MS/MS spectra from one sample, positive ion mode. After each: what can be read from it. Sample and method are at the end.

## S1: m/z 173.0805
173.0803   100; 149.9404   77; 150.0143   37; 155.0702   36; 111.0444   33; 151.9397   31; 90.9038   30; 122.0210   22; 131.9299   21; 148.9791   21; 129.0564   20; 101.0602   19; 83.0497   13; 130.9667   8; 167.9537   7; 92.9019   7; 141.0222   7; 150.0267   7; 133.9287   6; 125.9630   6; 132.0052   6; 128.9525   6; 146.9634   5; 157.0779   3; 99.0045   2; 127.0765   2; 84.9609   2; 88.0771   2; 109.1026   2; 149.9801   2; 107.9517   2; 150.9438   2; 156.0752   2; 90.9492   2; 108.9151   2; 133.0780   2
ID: The ion is C8H13O4+. Possibly formed in the source. Some main peaks are unassigned, so the spectrum may be mixed. RT = 109 s

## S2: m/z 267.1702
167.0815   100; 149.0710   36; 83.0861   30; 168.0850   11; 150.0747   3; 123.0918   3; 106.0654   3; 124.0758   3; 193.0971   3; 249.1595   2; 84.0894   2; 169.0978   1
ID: Tentative composition C14H23N2O3+. (p = 0.86). RT = 123 s.
Annotated peaks: m/z 167.0815 C8H11N2O2+; m/z 149.0710 C8H9N2O+; m/z 83.0861 C6H11+

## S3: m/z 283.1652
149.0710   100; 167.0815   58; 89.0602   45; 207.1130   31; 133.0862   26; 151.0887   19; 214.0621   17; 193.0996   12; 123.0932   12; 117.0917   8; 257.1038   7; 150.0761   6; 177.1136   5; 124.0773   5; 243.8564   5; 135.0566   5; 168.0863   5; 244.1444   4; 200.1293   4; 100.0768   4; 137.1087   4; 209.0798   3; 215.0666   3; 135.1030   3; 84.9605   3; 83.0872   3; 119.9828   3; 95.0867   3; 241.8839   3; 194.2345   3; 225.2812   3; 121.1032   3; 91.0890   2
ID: Ion C14H23N2O4+, likely [M+H]+ of C14H22N2O4; structure open. Likely class: Benzene and substituted derivatives. A better scan would help confirm this. (p = 0.90). RT = 118 s.
Annotated peaks: m/z 207.1130 C11H15N2O2+; m/z 193.0996 C10H13N2O2+; m/z 167.0815 C8H11N2O2+; m/z 151.0887 C8H11N2O+; m/z 149.0710 C8H9N2O+; m/z 135.0566 C7H7N2O+; m/z 124.0773 C7H10NO+; m/z 123.0932 C7H11N2+; m/z 117.0917 C6H13O2+

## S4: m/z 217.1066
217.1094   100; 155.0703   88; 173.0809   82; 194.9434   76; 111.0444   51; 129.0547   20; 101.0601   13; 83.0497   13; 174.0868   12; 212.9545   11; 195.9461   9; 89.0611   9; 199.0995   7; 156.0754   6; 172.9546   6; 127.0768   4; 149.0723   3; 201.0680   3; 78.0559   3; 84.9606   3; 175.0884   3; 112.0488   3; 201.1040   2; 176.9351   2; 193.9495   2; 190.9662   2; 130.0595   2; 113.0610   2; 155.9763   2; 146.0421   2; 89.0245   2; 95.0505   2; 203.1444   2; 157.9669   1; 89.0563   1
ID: [M+H]+ of C10H16O5; best candidate, uncertain: Lactone G (AA-DEG), O=C1CCCCC(=O)OCCOCCO1. A better scan would help confirm this. (p = 0.55). RT = 122 s.
Annotated peaks: m/z 217.1094 C10H17O5+ precursor; m/z 173.0809 C8H13O4+; m/z 129.0547 C6H9O3+; m/z 111.0444 C6H7O2+; m/z 101.0601 C5H9O2+; m/z 89.0611 C4H9O2+; m/z 83.0497 C5H7O+
Possible structures for C10H16O5 [M+H]+ (probability): Lactone G (AA-DEG), O=C1CCCCC(=O)OCCOCCO1: 55%; none of these: 45%

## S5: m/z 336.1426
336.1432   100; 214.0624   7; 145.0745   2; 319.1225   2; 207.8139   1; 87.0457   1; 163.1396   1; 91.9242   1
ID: Ion C16H19N5NaO2+, likely [M+Na]+ of C16H19N5O2; structure open. (p = 0.78). RT = 122 s.
Annotated peaks: m/z 336.1432 C16H19N5NaO2+ precursor; m/z 145.0745 C7H10N2Na+; m/z 87.0457 C4H7O2+

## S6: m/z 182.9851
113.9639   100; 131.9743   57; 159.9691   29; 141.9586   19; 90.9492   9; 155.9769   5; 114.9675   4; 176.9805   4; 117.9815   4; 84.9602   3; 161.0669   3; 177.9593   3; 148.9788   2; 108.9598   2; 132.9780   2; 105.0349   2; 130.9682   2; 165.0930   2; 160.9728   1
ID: Reads as inorganic or metal-containing ion. (p = 0.80). RT = 115 s

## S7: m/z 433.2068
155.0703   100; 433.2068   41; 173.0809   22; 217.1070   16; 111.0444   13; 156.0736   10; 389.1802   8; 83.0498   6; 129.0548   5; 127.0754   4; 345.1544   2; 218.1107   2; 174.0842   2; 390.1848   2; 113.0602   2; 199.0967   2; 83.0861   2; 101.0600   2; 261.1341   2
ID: [M+H]+ of C20H32O10; best candidate, uncertain: 1,4,7,14,17,20-hexaoxacyclohexacosane-8,13,21,26-tetrone, O=C1CCCCC(=O)OCCOCCOC(=O)CCCCC(=O)OCCOCCO1. Likely class: Carboxylic acids and derivatives. (p = 0.67). RT = 114 s.
Annotated peaks: m/z 433.2068 C20H33O10+ precursor; m/z 389.1802 C18H29O9+; m/z 217.1070 C10H17O5+; m/z 173.0809 C8H13O4+; m/z 129.0548 C6H9O3+; m/z 127.0754 C7H11O2+; m/z 111.0444 C6H7O2+; m/z 83.0498 C5H7O+
Possible structures for C20H32O10 [M+H]+ (probability): 1,4,7,14,17,20-hexaoxacyclohexacosane-8,13,21,26-tetrone, O=C1CCCCC(=O)OCCOCCOC(=O)CCCCC(=O)OCCOCCO1: 67%; none of these: 33%

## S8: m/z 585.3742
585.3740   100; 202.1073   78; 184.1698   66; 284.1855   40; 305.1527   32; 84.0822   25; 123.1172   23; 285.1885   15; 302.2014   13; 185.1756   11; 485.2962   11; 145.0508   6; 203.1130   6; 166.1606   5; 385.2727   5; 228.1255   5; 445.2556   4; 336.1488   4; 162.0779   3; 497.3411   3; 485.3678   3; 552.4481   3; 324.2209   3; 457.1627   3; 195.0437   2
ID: Tentative composition C30H53N2O9+. A better scan would help confirm this. (p = 0.70). RT = 111 s.
Annotated peaks: m/z 585.3740 C30H53N2O9+ precursor; m/z 445.2556 C21H37N2O8+; m/z 385.2727 C20H37N2O5+; m/z 284.1855 C15H26NO4+; m/z 228.1255 C11H18NO4+; m/z 202.1073 C9H16NO4+; m/z 184.1698 C11H22NO+; m/z 166.1606 C11H20N+; m/z 162.0779 C6H12NO4+; m/z 145.0508 C6H9O4+; m/z 123.1172 C9H15+; m/z 84.0822 C5H10N+

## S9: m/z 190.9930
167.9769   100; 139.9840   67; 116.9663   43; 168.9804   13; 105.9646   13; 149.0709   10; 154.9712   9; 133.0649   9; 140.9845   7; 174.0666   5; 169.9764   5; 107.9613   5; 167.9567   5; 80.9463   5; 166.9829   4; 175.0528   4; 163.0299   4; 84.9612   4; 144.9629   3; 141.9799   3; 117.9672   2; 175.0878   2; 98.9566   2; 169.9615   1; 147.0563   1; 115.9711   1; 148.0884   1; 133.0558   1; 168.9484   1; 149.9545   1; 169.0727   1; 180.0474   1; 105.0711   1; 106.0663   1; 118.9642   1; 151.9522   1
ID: Reads as inorganic or metal-containing ion. (p = 0.80). RT = 117 s

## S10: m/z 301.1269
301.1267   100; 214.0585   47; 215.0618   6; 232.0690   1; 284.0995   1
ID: Ion C13H18N4NaO3+, likely [M+Na]+ of C13H18N4O3; structure open. Another ion of the same compound would help confirm this. (p = 0.82). RT = 117 s.
Annotated peaks: m/z 301.1267 C13H18N4NaO3+ precursor; m/z 214.0585 C9H9N3NaO2+

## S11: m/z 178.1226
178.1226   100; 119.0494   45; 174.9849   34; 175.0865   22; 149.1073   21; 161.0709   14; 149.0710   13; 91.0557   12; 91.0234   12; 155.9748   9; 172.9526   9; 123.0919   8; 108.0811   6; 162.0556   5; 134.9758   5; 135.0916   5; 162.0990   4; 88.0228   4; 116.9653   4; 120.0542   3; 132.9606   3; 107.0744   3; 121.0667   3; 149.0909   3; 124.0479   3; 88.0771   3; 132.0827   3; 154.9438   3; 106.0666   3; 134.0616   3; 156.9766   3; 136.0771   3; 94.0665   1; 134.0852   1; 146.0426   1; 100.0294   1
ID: Ion C11H16NO+, likely [M+H]+ of C11H15NO; structure open. RT = 113 s

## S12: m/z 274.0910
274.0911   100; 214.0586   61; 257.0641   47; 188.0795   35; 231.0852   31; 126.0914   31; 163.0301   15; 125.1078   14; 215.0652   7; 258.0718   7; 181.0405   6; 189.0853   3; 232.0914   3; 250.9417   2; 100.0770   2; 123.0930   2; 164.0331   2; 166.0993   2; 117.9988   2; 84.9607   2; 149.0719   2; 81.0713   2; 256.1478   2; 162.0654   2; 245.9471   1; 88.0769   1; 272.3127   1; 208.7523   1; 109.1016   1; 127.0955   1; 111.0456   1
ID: Tentative composition C10H13N5NaO3+. (p = 0.59). RT = 118 s.
Annotated peaks: m/z 274.0911 C10H13N5NaO3+ precursor; m/z 257.0641 C10H10N4NaO3+; m/z 231.0852 C9H12N4NaO2+; m/z 214.0586 C9H9N3NaO2+; m/z 126.0914 C7H12NO+; m/z 125.1078 C7H13N2+; m/z 100.0770 C5H10NO+

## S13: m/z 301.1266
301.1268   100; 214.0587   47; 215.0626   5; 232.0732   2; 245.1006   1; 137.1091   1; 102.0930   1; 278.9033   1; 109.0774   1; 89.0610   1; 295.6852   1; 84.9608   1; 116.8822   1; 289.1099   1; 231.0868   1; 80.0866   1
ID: Ion C13H18N4NaO3+, likely [M+Na]+ of C13H18N4O3; structure open. Another ion of the same compound would help confirm this. (p = 0.79). RT = 111 s.
Annotated peaks: m/z 301.1268 C13H18N4NaO3+ precursor; m/z 232.0732 C11H10N3O3+; m/z 214.0587 C9H9N3NaO2+

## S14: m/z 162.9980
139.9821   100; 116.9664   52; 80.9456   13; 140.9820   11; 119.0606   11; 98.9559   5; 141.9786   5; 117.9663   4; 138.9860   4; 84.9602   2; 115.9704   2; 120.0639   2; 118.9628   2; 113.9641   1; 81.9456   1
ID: Reads as inorganic or metal-containing ion. (p = 0.80). RT = 121 s

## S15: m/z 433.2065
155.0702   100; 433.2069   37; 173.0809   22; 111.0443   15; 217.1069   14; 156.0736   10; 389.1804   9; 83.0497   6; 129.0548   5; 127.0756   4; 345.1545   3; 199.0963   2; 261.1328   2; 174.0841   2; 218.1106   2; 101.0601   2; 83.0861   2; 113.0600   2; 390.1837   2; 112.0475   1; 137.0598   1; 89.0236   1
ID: [M+H]+ of C20H32O10; best candidate, uncertain: 1,4,7,14,17,20-hexaoxacyclohexacosane-8,13,21,26-tetrone, O=C1CCCCC(=O)OCCOCCOC(=O)CCCCC(=O)OCCOCCO1. Likely class: Carboxylic acids and derivatives. (p = 0.67). RT = 120 s.
Annotated peaks: m/z 433.2069 C20H33O10+ precursor; m/z 389.1804 C18H29O9+; m/z 217.1069 C10H17O5+; m/z 173.0809 C8H13O4+; m/z 129.0548 C6H9O3+; m/z 127.0756 C7H11O2+; m/z 111.0443 C6H7O2+; m/z 83.0497 C5H7O+
Possible structures for C20H32O10 [M+H]+ (probability): 1,4,7,14,17,20-hexaoxacyclohexacosane-8,13,21,26-tetrone, O=C1CCCCC(=O)OCCOCCOC(=O)CCCCC(=O)OCCOCCO1: 67%; none of these: 33%

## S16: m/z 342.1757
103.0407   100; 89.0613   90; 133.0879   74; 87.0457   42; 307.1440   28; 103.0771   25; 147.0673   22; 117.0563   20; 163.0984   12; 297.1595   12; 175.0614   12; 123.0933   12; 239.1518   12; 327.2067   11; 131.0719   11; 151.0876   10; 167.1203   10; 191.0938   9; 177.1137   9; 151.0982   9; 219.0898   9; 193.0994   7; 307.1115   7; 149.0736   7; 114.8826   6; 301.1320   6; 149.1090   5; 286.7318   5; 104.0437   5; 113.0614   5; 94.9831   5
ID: Tentative composition C13H28NO9+. (p = 0.80). RT = 119 s.
Annotated peaks: m/z 239.1518 C10H23O6+; m/z 177.1137 C8H17O4+; m/z 175.0614 C7H11O5+; m/z 163.0984 C7H15O4+; m/z 151.0982 C6H15O4+; m/z 131.0719 C6H11O3+; m/z 117.0563 C5H9O3+; m/z 113.0614 C6H9O2+; m/z 103.0771 C5H11O2+; m/z 103.0407 C4H7O3+; m/z 89.0613 C4H9O2+; m/z 87.0457 C4H7O2+

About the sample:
Source: Homo sapiens
Mass spectrometer: Q Exactive
Study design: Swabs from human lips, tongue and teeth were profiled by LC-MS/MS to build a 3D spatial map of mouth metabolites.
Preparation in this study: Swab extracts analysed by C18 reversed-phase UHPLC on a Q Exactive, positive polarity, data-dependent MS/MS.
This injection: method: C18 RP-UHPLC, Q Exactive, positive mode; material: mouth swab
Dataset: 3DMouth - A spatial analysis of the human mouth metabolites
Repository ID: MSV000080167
